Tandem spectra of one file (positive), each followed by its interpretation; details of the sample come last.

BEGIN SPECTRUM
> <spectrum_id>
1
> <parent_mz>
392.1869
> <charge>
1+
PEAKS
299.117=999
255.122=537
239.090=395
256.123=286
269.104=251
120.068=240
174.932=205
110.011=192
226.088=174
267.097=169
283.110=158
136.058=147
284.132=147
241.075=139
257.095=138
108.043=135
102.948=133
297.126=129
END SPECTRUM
Not annotated. RT = 20.2 min

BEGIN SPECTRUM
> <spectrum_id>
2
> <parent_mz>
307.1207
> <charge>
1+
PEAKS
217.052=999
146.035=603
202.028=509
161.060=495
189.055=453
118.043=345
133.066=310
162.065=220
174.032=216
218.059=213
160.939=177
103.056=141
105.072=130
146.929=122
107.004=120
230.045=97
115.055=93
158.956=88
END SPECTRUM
Fragments with one fitting formula: 146.035 C7H4N3O+, 115.055 C9H7+. RT = 20.3 min

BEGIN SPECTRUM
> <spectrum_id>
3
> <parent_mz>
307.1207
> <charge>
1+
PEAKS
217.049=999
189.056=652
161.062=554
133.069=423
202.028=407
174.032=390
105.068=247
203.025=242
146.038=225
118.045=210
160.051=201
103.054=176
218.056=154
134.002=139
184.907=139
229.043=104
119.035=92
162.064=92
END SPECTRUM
Neutral losses: C6H10O4 to 161.062. Fragments with one fitting formula: 119.035 C4H7O4+, 103.054 C8H7+. RT = 20.4 min

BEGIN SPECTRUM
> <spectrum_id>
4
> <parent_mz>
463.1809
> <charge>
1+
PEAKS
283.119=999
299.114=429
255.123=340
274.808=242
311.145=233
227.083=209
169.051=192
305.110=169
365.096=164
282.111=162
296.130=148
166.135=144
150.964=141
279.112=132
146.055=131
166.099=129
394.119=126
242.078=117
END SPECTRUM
Fragments with one fitting formula: 169.051 C9H5N4+, 166.135 C9H16N3+. RT = 20.4 min

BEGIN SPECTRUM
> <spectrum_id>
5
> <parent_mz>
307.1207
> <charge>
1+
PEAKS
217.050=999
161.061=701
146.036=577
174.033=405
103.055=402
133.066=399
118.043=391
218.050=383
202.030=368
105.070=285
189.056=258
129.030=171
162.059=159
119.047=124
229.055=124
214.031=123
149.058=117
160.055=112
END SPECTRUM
Fragments with one fitting formula: 105.070 C8H9+, 103.055 C8H7+. RT = 20.5 min

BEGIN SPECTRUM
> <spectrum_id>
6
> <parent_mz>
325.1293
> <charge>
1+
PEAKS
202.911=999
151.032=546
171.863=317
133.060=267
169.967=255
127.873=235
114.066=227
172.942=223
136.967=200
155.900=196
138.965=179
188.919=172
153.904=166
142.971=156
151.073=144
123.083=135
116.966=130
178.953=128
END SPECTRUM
Fragments with one fitting formula: 114.066 C4H8N3O+. RT = 20.6 min

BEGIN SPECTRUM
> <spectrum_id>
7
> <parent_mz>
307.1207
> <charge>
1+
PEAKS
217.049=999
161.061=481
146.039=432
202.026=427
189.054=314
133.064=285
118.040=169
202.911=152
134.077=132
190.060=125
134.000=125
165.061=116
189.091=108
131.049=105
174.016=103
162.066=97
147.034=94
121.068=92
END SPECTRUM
Neutral losses: C6H10O4 to 161.061. Fragments with one fitting formula: 131.049 C9H7O+. RT = 20.6 min

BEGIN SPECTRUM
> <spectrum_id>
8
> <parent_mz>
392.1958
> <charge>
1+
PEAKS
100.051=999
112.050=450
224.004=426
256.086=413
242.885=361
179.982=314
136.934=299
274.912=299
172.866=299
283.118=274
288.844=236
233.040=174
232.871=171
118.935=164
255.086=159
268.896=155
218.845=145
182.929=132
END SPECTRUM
Fragments with one fitting formula: 100.051 C3H6N3O+. RT = 20.6 min

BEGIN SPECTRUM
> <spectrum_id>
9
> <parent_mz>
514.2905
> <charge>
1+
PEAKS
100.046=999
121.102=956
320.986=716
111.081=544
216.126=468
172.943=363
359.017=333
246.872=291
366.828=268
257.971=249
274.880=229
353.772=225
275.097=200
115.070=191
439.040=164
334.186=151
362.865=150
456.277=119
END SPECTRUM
Fragments with one fitting formula: 121.102 C9H13+, 111.081 C7H11O+. RT = 20.7 min

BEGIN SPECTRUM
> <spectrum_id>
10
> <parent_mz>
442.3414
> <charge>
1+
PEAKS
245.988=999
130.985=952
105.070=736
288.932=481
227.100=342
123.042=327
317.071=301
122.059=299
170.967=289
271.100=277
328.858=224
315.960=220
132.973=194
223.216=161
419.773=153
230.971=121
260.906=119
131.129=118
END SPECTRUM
Fragments with one fitting formula: 131.129 C5H15N4+, 105.070 C8H9+. RT = 20.7 min

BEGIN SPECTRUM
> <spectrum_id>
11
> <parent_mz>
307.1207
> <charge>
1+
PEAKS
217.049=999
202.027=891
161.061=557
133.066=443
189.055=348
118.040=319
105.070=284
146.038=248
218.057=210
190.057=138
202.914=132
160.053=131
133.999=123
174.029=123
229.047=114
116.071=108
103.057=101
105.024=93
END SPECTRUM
Neutral losses: C6H10O4 to 161.061. Fragments with one fitting formula: 105.070 C8H9+. RT = 20.9 min

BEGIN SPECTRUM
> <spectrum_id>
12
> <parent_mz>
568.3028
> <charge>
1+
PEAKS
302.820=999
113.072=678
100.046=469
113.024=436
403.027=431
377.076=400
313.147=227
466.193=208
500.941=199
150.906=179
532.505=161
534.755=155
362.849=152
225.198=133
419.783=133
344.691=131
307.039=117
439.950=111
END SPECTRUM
Fragments with one fitting formula: 113.072 C5H9N2O+, 113.024 C5H5O3+. RT = 21.1 min

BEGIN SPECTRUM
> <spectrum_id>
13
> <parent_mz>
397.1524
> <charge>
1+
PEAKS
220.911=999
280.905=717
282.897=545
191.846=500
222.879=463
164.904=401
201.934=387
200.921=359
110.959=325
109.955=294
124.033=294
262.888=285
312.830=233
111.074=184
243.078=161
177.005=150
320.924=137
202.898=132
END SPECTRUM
No confident match or formula. RT = 21.2 min

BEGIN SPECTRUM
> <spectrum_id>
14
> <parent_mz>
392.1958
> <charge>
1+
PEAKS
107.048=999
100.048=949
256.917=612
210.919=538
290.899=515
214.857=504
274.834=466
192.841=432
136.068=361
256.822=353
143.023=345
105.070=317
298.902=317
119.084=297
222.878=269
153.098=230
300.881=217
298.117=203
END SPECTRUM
Fragments with one fitting formula: 105.070 C8H9+. RT = 21.2 min

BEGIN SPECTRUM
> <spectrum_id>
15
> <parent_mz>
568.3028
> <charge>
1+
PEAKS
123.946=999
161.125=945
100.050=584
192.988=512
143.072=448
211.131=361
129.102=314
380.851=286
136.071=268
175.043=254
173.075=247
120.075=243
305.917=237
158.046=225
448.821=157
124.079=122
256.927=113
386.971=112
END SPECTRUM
Fragments with one fitting formula: 158.046 C6H8NO4+, 129.102 C6H13N2O+. RT = 21.2 min

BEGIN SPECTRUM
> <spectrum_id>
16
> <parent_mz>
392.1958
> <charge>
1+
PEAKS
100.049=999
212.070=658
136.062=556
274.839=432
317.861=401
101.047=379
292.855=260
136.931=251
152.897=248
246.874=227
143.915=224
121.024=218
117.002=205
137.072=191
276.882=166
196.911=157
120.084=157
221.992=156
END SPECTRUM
Fragments with one fitting formula: 137.072 C7H9N2O+, 136.062 C5H6N5+. RT = 21.4 min

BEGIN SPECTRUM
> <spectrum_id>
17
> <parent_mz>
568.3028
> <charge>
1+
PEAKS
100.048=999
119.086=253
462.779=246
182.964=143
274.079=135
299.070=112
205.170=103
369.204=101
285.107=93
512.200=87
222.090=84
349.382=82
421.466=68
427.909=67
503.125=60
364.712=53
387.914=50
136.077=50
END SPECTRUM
Fragments with one fitting formula: 136.077 C8H10NO+, 119.086 C9H11+. RT = 21.6 min

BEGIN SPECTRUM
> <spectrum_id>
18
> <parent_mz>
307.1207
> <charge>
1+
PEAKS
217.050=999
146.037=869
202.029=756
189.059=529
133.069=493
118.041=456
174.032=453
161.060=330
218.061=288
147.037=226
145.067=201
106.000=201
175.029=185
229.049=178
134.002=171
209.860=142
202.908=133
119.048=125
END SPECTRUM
Neutral losses: C6H10O5 to 145.067. RT = 21.7 min

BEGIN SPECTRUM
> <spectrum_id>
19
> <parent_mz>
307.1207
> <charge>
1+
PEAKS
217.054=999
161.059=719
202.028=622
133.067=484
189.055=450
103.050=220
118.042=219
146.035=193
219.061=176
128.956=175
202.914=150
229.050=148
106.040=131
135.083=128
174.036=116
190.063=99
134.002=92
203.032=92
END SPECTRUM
Fragments with one fitting formula: 106.040 C5H4N3+. Candidate ion formulas, none certain: C17H15N4O2+ (44% of fragment height). RT = 21.8 min

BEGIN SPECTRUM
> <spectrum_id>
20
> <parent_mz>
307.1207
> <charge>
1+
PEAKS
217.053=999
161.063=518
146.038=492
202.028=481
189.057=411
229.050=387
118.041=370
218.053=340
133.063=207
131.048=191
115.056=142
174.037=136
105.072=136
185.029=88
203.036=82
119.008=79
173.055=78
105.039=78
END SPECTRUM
Neutral losses: C6H10O4 to 161.063. RT = 21.9 min

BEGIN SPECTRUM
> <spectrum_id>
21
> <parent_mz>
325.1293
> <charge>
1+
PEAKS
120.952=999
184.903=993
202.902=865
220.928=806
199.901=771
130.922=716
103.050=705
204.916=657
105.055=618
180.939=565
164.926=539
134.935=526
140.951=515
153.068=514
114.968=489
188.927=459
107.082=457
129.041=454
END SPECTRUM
Fragments with one fitting formula: 107.082 C3H11N2O2+, 105.055 C4H9O3+. RT = 22.1 min

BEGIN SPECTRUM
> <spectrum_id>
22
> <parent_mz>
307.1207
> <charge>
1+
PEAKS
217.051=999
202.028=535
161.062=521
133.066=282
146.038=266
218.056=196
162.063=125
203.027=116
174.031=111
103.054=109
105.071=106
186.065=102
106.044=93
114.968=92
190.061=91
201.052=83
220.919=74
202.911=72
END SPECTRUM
Neutral losses: C6H10O4 to 161.062. Fragments with one fitting formula: 103.054 C8H7+. RT = 22.2 min

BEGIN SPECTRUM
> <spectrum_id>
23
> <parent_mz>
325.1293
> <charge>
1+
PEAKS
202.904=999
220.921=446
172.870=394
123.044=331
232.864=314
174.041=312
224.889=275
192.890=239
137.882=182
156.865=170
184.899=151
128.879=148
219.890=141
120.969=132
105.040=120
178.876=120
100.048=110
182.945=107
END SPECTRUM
Fragments with one fitting formula: 123.044 C7H7O2+. RT = 22.2 min

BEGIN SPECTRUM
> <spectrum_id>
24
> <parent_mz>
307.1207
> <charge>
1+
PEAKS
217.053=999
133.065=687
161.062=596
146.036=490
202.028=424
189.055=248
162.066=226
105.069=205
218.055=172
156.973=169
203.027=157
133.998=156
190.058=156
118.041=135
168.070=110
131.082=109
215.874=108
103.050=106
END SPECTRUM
Neutral losses: C6H10O4 to 161.062. Fragments with one fitting formula: 118.041 C6H4N3+, 103.050 C3H7N2O2+. RT = 22.3 min

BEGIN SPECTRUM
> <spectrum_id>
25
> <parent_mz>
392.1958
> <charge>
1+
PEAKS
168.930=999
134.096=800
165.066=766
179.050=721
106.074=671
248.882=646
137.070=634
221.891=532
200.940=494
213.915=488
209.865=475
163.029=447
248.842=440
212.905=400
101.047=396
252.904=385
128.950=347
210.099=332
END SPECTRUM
Fragments with one fitting formula: 165.066 C8H9N2O2+. RT = 22.4 min

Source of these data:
Listed for the study as a whole: Human, Rat, Mouse, Monkey
Mass spectrometer: 6530 QTOF/MS
Sample: material: liver microsomes; time: 4 h
Data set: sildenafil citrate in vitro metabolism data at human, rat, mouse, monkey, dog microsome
Tags: sildenafil, liver microsome, metabolite, metabolism
Accession: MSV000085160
